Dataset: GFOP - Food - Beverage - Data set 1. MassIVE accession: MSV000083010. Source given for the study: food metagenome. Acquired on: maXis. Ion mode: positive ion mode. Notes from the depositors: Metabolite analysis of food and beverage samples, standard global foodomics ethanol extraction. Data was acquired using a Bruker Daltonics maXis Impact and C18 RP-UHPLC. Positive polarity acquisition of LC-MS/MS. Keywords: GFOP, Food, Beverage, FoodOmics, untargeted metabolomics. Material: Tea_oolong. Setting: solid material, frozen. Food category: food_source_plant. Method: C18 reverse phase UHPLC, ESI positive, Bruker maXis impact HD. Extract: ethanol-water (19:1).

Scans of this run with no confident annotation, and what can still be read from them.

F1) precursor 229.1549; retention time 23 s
70.0667 (15)  96.0808 (4)[C6H10N+ (loss of C5H11NO3)]  114.0557 (8)[C5H8NO2+ (loss of C6H13NO)]  114.0906 (3)  116.0707 (3)  124.0770 (8)  142.0864 (100)[C7H12NO2+ (loss of C4H9NO)]  143.0903 (6)  170.0822 (2)  229.1548 (81)[C11H21N2O3+ precursor]
Tentatively Tmap, CC(C(=O)N1CCCC1C(=O)[O-])[N+](C)(C)C (C11H21N2O3, [M]+).
Ranked candidates: 0.68 Tmap, CC(C(=O)N1CCCC1C(=O)[O-])[N+](C)(C)C as [M]+; 0.03 C[N+](C)(C)CCC(=O)N1CCCC1C(=O)O as [M]+ (in silico); 0.29 other

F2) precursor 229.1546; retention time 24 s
70.0667 (14)  96.0815 (7)[C6H10N+ (loss of C5H11NO3)]  114.0540 (8)[C5H8NO2+ (loss of C6H13NO)]  114.0918 (6)[C6H12NO+ (loss of C5H9NO2)]  124.0769 (7)  126.0899 (3)  142.0861 (100)[C7H12NO2+ (loss of C4H9NO)]  143.0905 (4)  153.0168 (3)  229.1554 (79)[C11H21N2O3+ precursor]
Tentative composition C11H21N2O3+. This spectrum alone may not be enough to confirm it.
Ranked candidates for C11H20N2O3 [M]+: 0.48 Tmap, CC(C(=O)N1CCCC1C(=O)[O-])[N+](C)(C)C; 0.52 other

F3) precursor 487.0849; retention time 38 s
139.0362 (5)[C5H8NaO3+]  317.0255 (15)  335.0383 (100)[C13H12NaO9+ (loss of C8H8O3)]  336.0407 (13)  337.0415 (5)  487.0836 (33)[C21H20NaO12+ precursor]
Tentative composition C21H20NaO12+.

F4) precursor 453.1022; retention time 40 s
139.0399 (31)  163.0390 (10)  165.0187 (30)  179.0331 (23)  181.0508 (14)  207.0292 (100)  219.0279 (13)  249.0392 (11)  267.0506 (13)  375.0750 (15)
Ranked ion formulas (unconfirmed): C14H22N4O11P+, score 0.22. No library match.

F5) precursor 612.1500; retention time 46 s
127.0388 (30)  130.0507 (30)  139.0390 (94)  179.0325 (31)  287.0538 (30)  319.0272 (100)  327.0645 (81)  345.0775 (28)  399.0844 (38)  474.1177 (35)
Small ions: 139.0390 C7H7O3+, 127.0388 C6H7O3+. No confident formula. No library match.

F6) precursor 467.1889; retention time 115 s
123.0443 (10)[C7H7O2+]  139.0403 (8)  153.0188 (9)[C7H5O4+]  249.0398 (7)[C12H9O6+]  259.0578 (12)[C12H12NaO5+]  261.0362 (5)[C11H10NaO6+]  267.0477 (7)[C10H12NaO7+]  287.0566 (10)  467.1902 (100)[C21H32NaO10+ precursor]
Tentative composition C21H32NaO10+.

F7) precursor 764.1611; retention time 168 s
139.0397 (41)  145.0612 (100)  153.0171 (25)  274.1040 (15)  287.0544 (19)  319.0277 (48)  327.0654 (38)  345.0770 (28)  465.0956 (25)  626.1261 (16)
Small ions: 145.0612 C5H9N2O3+, 139.0397 C7H7O3+. No confident formula. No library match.

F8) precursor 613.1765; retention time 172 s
121.0283 (100)[C7H5O2+]  163.0394 (40)[C9H7O3+]  261.0398 (34)[C13H9O6+]  291.0495 (41)[C14H11O7+]  329.0688 (33)  339.0726 (66)[C15H15O9+]  363.0715 (36)[C17H15O9+]  393.0826 (35)[C18H17O10+]  441.1024 (35)[C19H21O12+ (loss of C8H12O4)]  457.1126 (35)
[M+H]+ of C27H32O16; a weak lead is O=C(CC(=O)c1c(O)c(C2OC(CO)C(O)C(O)C2O)c(O)c(C2OC(CO)C(O)C(O)C2O)c1O)c1ccc(O)cc1 or something close to it.
Ranked candidates for C27H32O16 [M+H]+: 0.41 O=C(CC(=O)c1c(O)c(C2OC(CO)C(O)C(O)C2O)c(O)c(C2OC(CO)C(O)C(O)C2O)c1O)c1ccc(O)cc1; 0.14 O=C1CC(O)(c2ccc(O)cc2)Oc2c1c(O)c(C1OC(CO)C(O)C(O)C1O)c(O)c2C1OC(CO)C(O)C(O)C1O; 0.45 other

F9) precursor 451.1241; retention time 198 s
121.0284 (100)[C7H5O2+]  153.0191 (15)[C7H5O4+]  163.0387 (37)[C9H7O3+]  165.0180 (22)[C8H5O4+]  195.0288 (54)[C9H7O5+]  205.0497 (20)[C11H9O4+]  219.0289 (34)[C11H7O5+]  249.0397 (17)[C12H9O6+]  261.0395 (24)[C13H9O6+ (loss of C8H14O5)]  279.0497 (14)[C13H11O7+ (loss of C8H12O4)]
Tentatively 6C-glucosyl-2-hydroxynaringenin, O=C(CC(=O)c1c(O)cc(O)c(C2OC(CO)C(O)C(O)C2O)c1O)c1ccc(O)cc1 (C21H22O11, [M+H]+).
Ranked candidates for C21H22O11 [M+H]+: 0.56 6C-glucosyl-2-hydroxynaringenin, O=C(CC(=O)c1c(O)cc(O)c(C2OC(CO)C(O)C(O)C2O)c1O)c1ccc(O)cc1; 0.05 O=C1CC(O)(c2ccc(O)cc2)Oc2c1c(O)cc(O)c2C1OC(CO)C(O)C(O)C1O; 0.39 other

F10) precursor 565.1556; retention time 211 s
325.0706 (53)[C18H13O6+]  337.0704 (40)[C19H13O6+]  349.0717 (33)  379.0814 (100)  391.0812 (61)  397.0919 (27)[C21H17O8+ (loss of C5H12O6)]  409.0919 (98)  427.1019 (67)[C22H19O9+ (loss of C4H10O5)]  511.1240 (44)[C26H23O11+ (loss of 3 H2O)]  529.1341 (33)[C26H25O12+ (loss of 2 H2O)]
Ion formula C26H29O14+; adduct and structure open. Likely class: Flavonoids.

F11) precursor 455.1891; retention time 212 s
139.0386 (100)[C7H7O3+]  140.0425 (5)  151.0388 (11)[C8H7O3+]  153.0182 (17)[C7H5O4+]  163.0398 (4)  181.0484 (3)  239.0573 (3)  239.0881 (20)  289.0710 (3)  319.0464 (2)
Tentative composition C20H32NaO10+.

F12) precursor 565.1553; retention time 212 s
295.0599 (28)[C17H11O5+]  325.0706 (58)[C18H13O6+]  337.0708 (46)[C19H13O6+]  349.0713 (36)  355.0815 (28)[C19H15O7+]  379.0813 (100)  391.0817 (68)  409.0912 (96)  427.1025 (61)[C22H19O9+ (loss of C4H10O5)]  511.1242 (39)[C26H23O11+ (loss of 3 H2O)]
Ion formula C26H29O14+; adduct and structure open. Likely class: Flavonoids.

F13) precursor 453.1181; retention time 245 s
123.0450 (12)[C7H7O2+]  139.0388 (100)[C7H7O3+]  140.0419 (9)  147.0443 (36)[C9H7O2+]  151.0395 (14)[C8H7O3+]  163.0387 (7)[C9H7O3+]  167.0343 (5)[C8H7O4+]  288.0609 (4)  289.0689 (10)  290.0725 (6)
[M+H]+ of C24H20O9; a weak lead is Epigallocatechin 3-O-p-coumarate, O=C(C=Cc1ccc(O)cc1)OC1Cc2c(O)cc(O)cc2OC1c1cc(O)c(O)c(O)c1 or something close to it. Likely class: Flavonoids.
Ranked candidates for C24H20O9 [M+H]+: 0.38 Epigallocatechin 3-O-p-coumarate, O=C(C=Cc1ccc(O)cc1)OC1Cc2c(O)cc(O)cc2OC1c1cc(O)c(O)c(O)c1; 0.62 other

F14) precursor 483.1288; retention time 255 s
135.0428 (8)  139.0390 (100)[C7H7O3+]  140.0428 (7)  147.0448 (53)[C9H7O2+]  148.0508 (9)  151.0388 (12)[C8H7O3+]  163.0390 (57)[C9H7O3+]  164.0451 (8)  177.0549 (22)[C10H9O3+]  289.0721 (12)
[M+H]+ of C25H22O10; a weak lead is Epigallocatechin-3-O-ferulate, COc1cc(C=CC(=O)OC2Cc3c(O)cc(O)cc3OC2c2cc(O)c(O)c(O)c2)ccc1O or something close to it. Likely class: Flavonoids.
Ranked candidates for C25H22O10 [M+H]+: 0.36 Epigallocatechin-3-O-ferulate, COc1cc(C=CC(=O)OC2Cc3c(O)cc(O)cc3OC2c2cc(O)c(O)c(O)c2)ccc1O; 0.64 other

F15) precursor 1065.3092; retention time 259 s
145.0497 (30)[C6H9O4+]  147.0440 (69)[C9H7O2+]  163.0606 (10)[C6H11O5+]  231.0641 (10)  291.0865 (44)[C15H15O6+]  292.0901 (8)  303.0501 (31)[C15H11O7+]  309.0970 (100)[C15H17O7+]  310.1012 (18)  449.1087 (26)[C21H21O11+]
[M+H]+ of C48H56O27; a weak lead is CC1OC(Oc2cc(O)c3c(=O)c(OC4OC(COC5OC(C)C(OC(=O)C=Cc6ccc(O)cc6)C(OC6OC(CO)C(O)C(O)C6O)C5O)C(O)C(O)C4O)c(-c4ccc(O)c(O)c4)oc3c2)C(O)C(O)C1O or something close to it. Likely class: Flavonoids.

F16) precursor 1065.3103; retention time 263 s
127.0389 (9)[C6H7O3+]  145.0498 (24)[C6H9O4+]  147.0444 (100)[C9H7O2+]  148.0475 (9)  291.0866 (23)[C15H15O6+]  303.0500 (37)[C15H11O7+]  309.0976 (93)[C15H17O7+]  310.1009 (16)  449.1084 (40)[C21H21O11+]  450.1120 (8)
[M+H]+ of C48H56O27; a weak lead is CC1OC(Oc2cc(O)c3c(=O)c(OC4OC(COC5OC(C)C(OC(=O)C=Cc6ccc(O)cc6)C(OC6OC(CO)C(O)C(O)C6O)C5O)C(O)C(O)C4O)c(-c4ccc(O)c(O)c4)oc3c2)C(O)C(O)C1O or something close to it. Likely class: Flavonoids.

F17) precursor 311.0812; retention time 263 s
92.0502 (17)[C6H6N+ (piece *c1ccc(N)cc1)]  108.0449 (30)[C6H6NO+]  154.0614 (13)[C6H8N3O2+ (piece *Nc1cc(OC)nc(OC)n1)]  155.0682 (7)  156.0116 (31)[C6H6NO2S+ (piece *S(=O)(=O)c1ccc(N)cc1)]  156.0769 (100)[C6H10N3O2+ (piece *Nc1cc(OC)nc(OC)n1)]  157.0788 (7)  218.0222 (8)[C6H8N3O4S+ (piece *S(=O)(=O)Nc1cc(OC)nc(OC)n1)]  245.1021 (10)  311.0808 (14)[C12H15N4O4S+ precursor]
[M+H]+ of C12H14N4O4S, probably Sulfadimethoxine, COc1cc(NS(=O)(=O)c2ccc(N)cc2)nc(OC)n1. Likely class: Benzene and substituted derivatives.
Ranked candidates for C12H14N4O4S [M+H]+: 0.79 Sulfadimethoxine, COc1cc(NS(=O)(=O)c2ccc(N)cc2)nc(OC)n1; 0.09 sulphamoprine, COc1cc(OC)nc(NS(=O)(=O)c2ccc(N)cc2)n1; 0.05 Sulfadoxine, COc1ncnc(NS(=O)(=O)c2ccc(N)cc2)c1OC; 0.07 other

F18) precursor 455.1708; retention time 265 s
93.0708 (3)  121.0990 (3)  139.0391 (100)[C7H7O3+]  140.0429 (7)  151.0387 (10)[C8H7O3+]  163.0391 (15)[C9H7O3+]  179.0695 (4)[C10H11O3+]  205.0517 (7)  289.0707 (33)[C15H13O6+ (loss of C10H14O2)]  290.0754 (5)
Tentative composition C25H27O8+.

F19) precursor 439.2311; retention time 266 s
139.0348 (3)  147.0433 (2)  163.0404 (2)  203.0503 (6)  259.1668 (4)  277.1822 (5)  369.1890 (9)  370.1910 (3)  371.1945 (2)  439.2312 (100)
Ion formula C21H36NaO8+; adduct and structure open. A better scan would help confirm this.

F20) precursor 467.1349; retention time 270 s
119.0486 (5)[C8H7O+]  139.0395 (4)[C7H7O3+]  147.0440 (100)[C9H7O2+]  148.0474 (9)  303.0864 (11)[C16H15O6+ (loss of C9H8O3)]  333.0809 (4)
Tentative composition C25H23O9+.

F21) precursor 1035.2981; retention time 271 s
145.0499 (16)[C6H9O4+]  147.0441 (100)[C9H7O2+]  148.0482 (10)  165.0539 (13)[C9H9O3+]  287.0558 (50)[C15H11O6+]  288.0573 (10)  291.0854 (19)  309.0965 (90)[C15H17O7+]  310.1004 (13)  441.1343 (8)[C27H21O6+]
[M+H]+ of C47H54O26; a weak lead is CC1OC(OCC2OC(Oc3c(-c4ccc(O)cc4)oc4cc(O)cc(O)c4c3=O)C(OC(=O)C=Cc3ccc(O)cc3)C(OC3OCC(O)C(O)C3O)C2O)C(O)C(OC2OC(CO)C(O)C(O)C2O)C1O or something close to it. Likely class: Flavonoids.
Ranked candidates for C47H54O26 [M+H]+: 0.40 CC1OC(OCC2OC(Oc3c(-c4ccc(O)cc4)oc4cc(O)cc(O)c4c3=O)C(OC(=O)C=Cc3ccc(O)cc3)C(OC3OCC(O)C(O)C3O)C2O)C(O)C(OC2OC(CO)C(O)C(O)C2O)C1O; 0.04 CC1OC(OCC2OC(Oc3c(-c4ccc(O)cc4)oc4cc(O)cc(O)c4c3=O)C(OC(=O)C=Cc3ccc(O)cc3)C(OC3OC(CO)C(O)C(O)C3O)C2O)C(O)C(OC2OCC(O)C(O)C2O)C1O (in silico); 0.56 other

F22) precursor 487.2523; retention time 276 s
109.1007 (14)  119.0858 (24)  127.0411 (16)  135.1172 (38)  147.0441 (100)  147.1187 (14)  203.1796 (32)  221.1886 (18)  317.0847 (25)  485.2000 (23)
Small ions: 135.1172 C10H15+, 119.0858 C9H11+, 109.1007 C8H13+. No confident formula. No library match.

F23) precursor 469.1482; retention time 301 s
119.0502 (8)  131.0495 (18)[C9H7O+]  147.0444 (100)[C9H7O2+]  148.0463 (15)  203.1798 (5)  221.1891 (4)
Tentative composition C25H25O9+.

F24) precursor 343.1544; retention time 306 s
161.0609 (80)  175.0760 (37)[C11H11O2+ (loss of C9H12O3)]  233.0957 (23)[C17H13O+ (loss of C3H10O4)]  250.0628 (23)  252.0791 (25)[C16H12O3+•]  265.0858 (88)[C17H13O3+ (loss of C3H10O2)]  267.1006 (28)  278.0939 (36)[C18H14O3+•]  293.1177 (69)[C19H17O3+ (loss of CH6O2)]  311.1279 (100)[C19H19O4+ (loss of CH4O)]
Likely formula C20H22O5 ([M+H]+, ion C20H23O5+).
Ranked candidates: 0.12 Dihydrodehydrodiconiferyl alcohol, COc1cc(C2Oc3c(OC)cc(CCCO)cc3C2CO)ccc1O as [M+H-H2O]+; 0.03 COc1cc(-c2oc3c(OC)cc(CCCO)cc3c2C)ccc1O as [M+H]+ (in silico); 0.85 other

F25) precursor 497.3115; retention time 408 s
119.0860 (11)[C9H11+]  137.0950 (14)  159.1179 (12)[C12H15+]  163.0761 (15)[C10H11O2+]  173.1323 (81)[C13H17+]  191.1434 (15)[C13H19O+]  201.1285 (25)[C14H17O+]  205.1597 (12)[C14H21O+]  233.1532 (100)[C15H21O2+]  234.1587 (18)
Tentative composition C27H45O8+.

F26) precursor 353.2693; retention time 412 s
81.0710 (29)  95.0857 (31)[C7H11+]  107.0865 (42)[C8H11+]  109.1021 (28)[C8H13+]  121.1019 (48)[C9H13+]  135.1166 (49)[C10H15+]  147.1176 (28)[C11H15+]  149.1331 (37)[C11H17+]  159.1174 (31)[C12H15+ (loss of C9H22O4)]  261.2213 (100)[C18H29O+ (loss of C3H8O3)]
Tentatively the lipid MG 18:3 (C21H36O4, [M+H]+).

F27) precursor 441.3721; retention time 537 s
123.0796 (23)[C8H11O+]  135.1161 (17)[C10H15+]  147.1169 (20)[C11H15+]  189.1638 (44)[C14H21+]  201.1640 (26)[C15H21+]  207.1741 (66)[C14H23O+]  219.1741 (100)[C15H23O+]  438.5022 (26)  439.5048 (18)  441.3731 (20)[C30H49O2+ precursor]
Likely formula C30H48O2 ([M+H]+, ion C30H49O2+).

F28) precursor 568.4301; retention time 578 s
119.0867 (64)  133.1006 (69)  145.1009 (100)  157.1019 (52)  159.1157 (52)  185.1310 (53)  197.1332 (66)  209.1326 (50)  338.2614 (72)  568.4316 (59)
Small ions: 157.1019 C12H13+, 145.1009 C11H13+. No confident formula. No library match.

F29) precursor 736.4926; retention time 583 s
109.1004 (7)[C8H13+]  121.1039 (7)  149.1295 (4)  164.0103 (5)[C4H7NO4P+]  184.0732 (9)[C5H15NO4P+]  304.2690 (9)  335.2558 (9)  595.4714 (100)[C39H63O4+ (loss of C2H8NO4P)]  596.4776 (39)  597.4831 (12)
Ion formula C41H71NO8P+; adduct and structure open. Likely class: Glycerophospholipids. A better scan would help confirm this.

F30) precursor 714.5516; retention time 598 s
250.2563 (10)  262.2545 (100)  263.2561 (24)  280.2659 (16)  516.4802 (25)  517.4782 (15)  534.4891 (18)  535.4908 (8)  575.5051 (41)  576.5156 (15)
Ion formula C40H76NO9+; adduct and structure open. A better scan would help confirm this.

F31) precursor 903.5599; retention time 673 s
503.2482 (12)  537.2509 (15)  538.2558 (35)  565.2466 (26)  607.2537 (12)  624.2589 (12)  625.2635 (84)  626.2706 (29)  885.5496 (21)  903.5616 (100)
Tentative composition C55H75N4O7+. This spectrum alone may not be enough to confirm it.

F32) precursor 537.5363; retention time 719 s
281.2964 (12)[C18H37N2+]  282.2791 (100)[C18H36NO+]  283.2829 (22)  299.3062 (19)[C18H39N2O+]  300.3098 (5)  537.5319 (2)[C34H69N2O2+ precursor]
[M+H]+ of C34H68N2O2; a weak lead is N-[2-(hexadecanoylamino)ethyl]hexadecanamide, CCCCCCCCCCCCCCCC(=O)NCCNC(=O)CCCCCCCCCCCCCCC or something close to it. Likely class: Fatty Acyls.
Ranked candidates for C34H68N2O2 [M+H]+: 0.68 N-[2-(hexadecanoylamino)ethyl]hexadecanamide, CCCCCCCCCCCCCCCC(=O)NCCNC(=O)CCCCCCCCCCCCCCC; 0.32 other

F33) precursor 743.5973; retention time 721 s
333.2031 (16)[C18H30NaO4+]  334.2066 (2)  335.2198 (41)[C18H32NaO4+]  336.2241 (5)  615.4974 (2)  741.5805 (21)  743.5944 (100)[C48H80NaO4+ precursor]
Tentative composition C48H80NaO4+.
